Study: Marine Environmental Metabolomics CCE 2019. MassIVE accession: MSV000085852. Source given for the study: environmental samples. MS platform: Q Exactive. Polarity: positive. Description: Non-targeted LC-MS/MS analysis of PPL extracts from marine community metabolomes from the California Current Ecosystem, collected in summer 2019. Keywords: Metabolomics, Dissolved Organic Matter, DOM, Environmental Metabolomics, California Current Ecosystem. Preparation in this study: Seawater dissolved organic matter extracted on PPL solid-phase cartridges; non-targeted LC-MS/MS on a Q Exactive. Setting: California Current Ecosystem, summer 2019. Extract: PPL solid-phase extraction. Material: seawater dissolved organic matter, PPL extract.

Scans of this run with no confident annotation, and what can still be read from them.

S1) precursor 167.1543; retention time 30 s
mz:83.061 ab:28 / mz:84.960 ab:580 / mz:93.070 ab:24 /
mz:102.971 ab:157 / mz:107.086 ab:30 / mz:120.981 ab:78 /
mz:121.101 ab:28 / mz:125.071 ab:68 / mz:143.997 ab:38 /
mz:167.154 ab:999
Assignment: Likely inorganic or metal-containing ion. This scan alone may not settle the call.

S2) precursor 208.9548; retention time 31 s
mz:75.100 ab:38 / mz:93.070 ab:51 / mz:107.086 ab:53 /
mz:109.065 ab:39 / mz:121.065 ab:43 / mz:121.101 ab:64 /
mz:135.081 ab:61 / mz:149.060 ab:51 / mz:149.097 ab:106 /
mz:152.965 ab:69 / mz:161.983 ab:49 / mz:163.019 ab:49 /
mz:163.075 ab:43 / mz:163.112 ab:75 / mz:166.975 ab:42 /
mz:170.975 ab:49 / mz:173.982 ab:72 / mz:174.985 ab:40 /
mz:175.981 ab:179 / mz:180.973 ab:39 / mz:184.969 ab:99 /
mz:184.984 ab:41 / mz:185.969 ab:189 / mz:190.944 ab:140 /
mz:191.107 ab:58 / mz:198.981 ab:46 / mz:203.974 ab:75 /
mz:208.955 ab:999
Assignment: Likely inorganic or metal-containing ion. This scan alone may not settle the call.

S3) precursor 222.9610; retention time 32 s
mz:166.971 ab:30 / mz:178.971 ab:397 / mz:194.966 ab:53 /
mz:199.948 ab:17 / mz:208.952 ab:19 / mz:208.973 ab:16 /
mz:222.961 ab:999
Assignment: Likely inorganic or metal-containing ion.
